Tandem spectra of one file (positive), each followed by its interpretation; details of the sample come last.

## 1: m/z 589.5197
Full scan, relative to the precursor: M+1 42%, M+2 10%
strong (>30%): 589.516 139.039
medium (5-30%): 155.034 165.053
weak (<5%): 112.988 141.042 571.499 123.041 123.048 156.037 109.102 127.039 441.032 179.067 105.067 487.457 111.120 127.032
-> Ion formula probably C38H69O4+. Confidence 0.84. Eluted at 6.6 min. CE 20.
Peaks: m/z 109.102 C8H13+; m/z 112.988 C4HO4+; m/z 127.039 C6H7O3+; m/z 139.039 C7H7O3+; m/z 155.034 C7H7O4+; m/z 165.053 C9H9O3+; m/z 589.516 precursor

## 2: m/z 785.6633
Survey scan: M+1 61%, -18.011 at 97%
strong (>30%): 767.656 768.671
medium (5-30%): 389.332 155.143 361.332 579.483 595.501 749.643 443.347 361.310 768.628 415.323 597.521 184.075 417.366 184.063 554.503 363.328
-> Neutral losses: H2O to 767.656, 2 H2O to 749.643. Eluted at 6.7 min. CE 20.

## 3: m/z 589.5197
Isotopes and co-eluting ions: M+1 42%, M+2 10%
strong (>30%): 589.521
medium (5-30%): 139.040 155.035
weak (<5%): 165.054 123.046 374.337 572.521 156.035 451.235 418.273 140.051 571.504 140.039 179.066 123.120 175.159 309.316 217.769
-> Ion formula probably C38H69O4+. Confidence 0.84. Eluted at 6.6 min. CE 20.
Peaks: m/z 123.046 C7H7O2+; m/z 139.040 C7H7O3+; m/z 155.035 C7H7O4+; m/z 165.054 C9H9O3+; m/z 571.504 C38H67O3+; m/z 589.521 precursor

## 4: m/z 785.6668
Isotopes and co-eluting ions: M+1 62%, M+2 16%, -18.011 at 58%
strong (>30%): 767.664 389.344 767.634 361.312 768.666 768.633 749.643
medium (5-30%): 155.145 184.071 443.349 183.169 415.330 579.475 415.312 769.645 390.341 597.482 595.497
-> Neutral losses: H2O to 767.664, 2 H2O to 749.643. Small ions: 155.145 C10H19O+. Eluted at 6.7 min. CE 20.

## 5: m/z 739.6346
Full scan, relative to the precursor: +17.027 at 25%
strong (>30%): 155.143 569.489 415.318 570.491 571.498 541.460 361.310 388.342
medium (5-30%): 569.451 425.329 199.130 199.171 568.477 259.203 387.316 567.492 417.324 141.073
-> Formula candidates: C47H83N2O4+ (score 0.22, explains 93%). Eluted at 6.7 min. CE 20.

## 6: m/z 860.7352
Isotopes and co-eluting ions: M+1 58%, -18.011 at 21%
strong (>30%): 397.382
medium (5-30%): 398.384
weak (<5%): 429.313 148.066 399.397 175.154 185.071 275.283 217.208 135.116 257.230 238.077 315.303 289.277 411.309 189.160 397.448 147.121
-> Ion C53H98NO7+, likely [M+NH4]+ of C53H94O7; structure open. Confidence 0.95. Eluted at 6.7 min. CE 20.
Peaks: m/z 397.382 C29H49+; m/z 399.397 C29H51+; m/z 429.313 C31H41O+
Ranked candidates for C53H94O7 [M+NH4]+: CCCCCCCCCCCCCCCCCC(=O)OCC1OC(OC2CCC3(C)C(=CCC4C3CCC3(C)C(C(C)CCC(CC)C(C)C)CCC43)C2)C(O)C(O)C1O, p=0.30; CCCCCCCCCCCCCCCCCC(=O)OC1C(CO)OC(OC2CCC3(C)C(=CCC4C3CCC3(C)C(C(C)CCC(CC)C(C)C)CCC43)C2)C(O)C1O (in silico), p=0.03; other, p=0.67

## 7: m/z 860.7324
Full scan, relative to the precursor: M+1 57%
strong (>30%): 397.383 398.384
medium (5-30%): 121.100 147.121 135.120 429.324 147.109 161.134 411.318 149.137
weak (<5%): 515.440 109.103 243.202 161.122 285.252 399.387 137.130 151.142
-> Ion C53H98NO7+, likely [M+NH4]+ of C53H94O7; structure open. Confidence 0.94. Eluted at 6.6 min. CE 20.
Peaks: m/z 121.100 C9H13+; m/z 161.134 C12H17+; m/z 397.383 C29H49+; m/z 429.324 C24H45O6+; m/z 515.440 C34H59O3+
Ranked candidates for C53H94O7 [M+NH4]+: CCCCCCCCCCCCCCCCCC(=O)OCC1OC(OC2CCC3(C)C(=CCC4C3CCC3(C)C(C(C)CCC(CC)C(C)C)CCC43)C2)C(O)C(O)C1O, p=0.30; CCCCCCCCCCCCCCCCCC(=O)OC1C(CO)OC(OC2CCC3(C)C(=CCC4C3CCC3(C)C(C(C)CCC(CC)C(C)C)CCC43)C2)C(O)C1O (in silico), p=0.03; other, p=0.67

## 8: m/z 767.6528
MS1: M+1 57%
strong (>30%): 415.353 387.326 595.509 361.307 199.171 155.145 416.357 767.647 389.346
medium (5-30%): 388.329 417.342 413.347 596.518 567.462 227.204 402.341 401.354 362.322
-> Small ions: 155.145 C10H19O+. Eluted at 6.7 min. CE 20.

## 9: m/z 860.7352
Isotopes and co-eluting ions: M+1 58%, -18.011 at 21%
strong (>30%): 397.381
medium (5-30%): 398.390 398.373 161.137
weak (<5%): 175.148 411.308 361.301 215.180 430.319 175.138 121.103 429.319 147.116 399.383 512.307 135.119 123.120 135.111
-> Ion C53H98NO7+, likely [M+NH4]+ of C53H94O7; structure open. Confidence 0.94. Eluted at 6.7 min. CE 20.
Peaks: m/z 175.148 C13H19+; m/z 397.381 C29H49+
Ranked candidates for C53H94O7 [M+NH4]+: CCCCCCCCCCCCCCCCCC(=O)OCC1OC(OC2CCC3(C)C(=CCC4C3CCC3(C)C(C(C)CCC(CC)C(C)C)CCC43)C2)C(O)C(O)C1O, p=0.30; CCCCCCCCCCCCCCCCCC(=O)OC1C(CO)OC(OC2CCC3(C)C(=CCC4C3CCC3(C)C(C(C)CCC(CC)C(C)C)CCC43)C2)C(O)C1O (in silico), p=0.03; other, p=0.67

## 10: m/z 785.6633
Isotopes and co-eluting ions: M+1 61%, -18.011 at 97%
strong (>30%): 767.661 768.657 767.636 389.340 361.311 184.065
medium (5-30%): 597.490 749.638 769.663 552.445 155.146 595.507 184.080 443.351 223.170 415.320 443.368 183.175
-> Neutral losses: H2O to 767.661, 2 H2O to 749.638. Eluted at 6.7 min. CE 20.

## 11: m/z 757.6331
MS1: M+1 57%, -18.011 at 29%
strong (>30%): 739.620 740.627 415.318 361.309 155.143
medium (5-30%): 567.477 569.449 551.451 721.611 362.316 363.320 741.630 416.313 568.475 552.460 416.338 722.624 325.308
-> Formula candidates: C43H85N2O8+ (score 0.10, explains 97%). Neutral losses: H2O to 739.620, 2 H2O to 721.611. Eluted at 6.6 min. CE 20.

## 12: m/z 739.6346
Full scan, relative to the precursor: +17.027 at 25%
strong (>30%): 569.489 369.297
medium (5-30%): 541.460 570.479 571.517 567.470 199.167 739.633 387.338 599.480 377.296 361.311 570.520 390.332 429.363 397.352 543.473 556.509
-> Formula candidates: C47H83N2O4+ (score 0.09, explains 94%). Eluted at 6.7 min. CE 20.

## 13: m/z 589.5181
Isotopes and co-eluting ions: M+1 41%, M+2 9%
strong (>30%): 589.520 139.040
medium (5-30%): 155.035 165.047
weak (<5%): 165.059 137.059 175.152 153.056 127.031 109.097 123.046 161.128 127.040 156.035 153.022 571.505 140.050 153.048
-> Ion formula probably C38H69O4+. Confidence 0.84. Eluted at 6.6 min. CE 20.
Peaks: m/z 137.059 C8H9O2+; m/z 139.040 C7H7O3+; m/z 153.056 C8H9O3+; m/z 155.035 C7H7O4+; m/z 589.520 precursor

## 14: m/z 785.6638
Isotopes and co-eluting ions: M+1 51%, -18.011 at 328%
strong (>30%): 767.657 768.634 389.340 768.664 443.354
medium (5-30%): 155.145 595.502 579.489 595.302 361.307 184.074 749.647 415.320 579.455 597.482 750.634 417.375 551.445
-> Neutral losses: NH3 to 768.634, H2O to 767.657, H2O + NH3 to 750.634, 2 H2O to 749.647. Eluted at 6.7 min. CE 20.

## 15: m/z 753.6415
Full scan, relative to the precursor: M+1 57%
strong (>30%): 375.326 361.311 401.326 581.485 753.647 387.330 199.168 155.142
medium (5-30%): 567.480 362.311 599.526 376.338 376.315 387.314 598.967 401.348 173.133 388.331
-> Formula candidates: C48H86N2O2P+ (score 0.10, explains 97%). Eluted at 6.7 min. CE 20.

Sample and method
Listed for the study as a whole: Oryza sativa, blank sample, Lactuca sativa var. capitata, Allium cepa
Acquired on: Waters Xevo G2 Q-Tof
This injection: organism: Houttuynia cordata; tissue: shoot system
Project: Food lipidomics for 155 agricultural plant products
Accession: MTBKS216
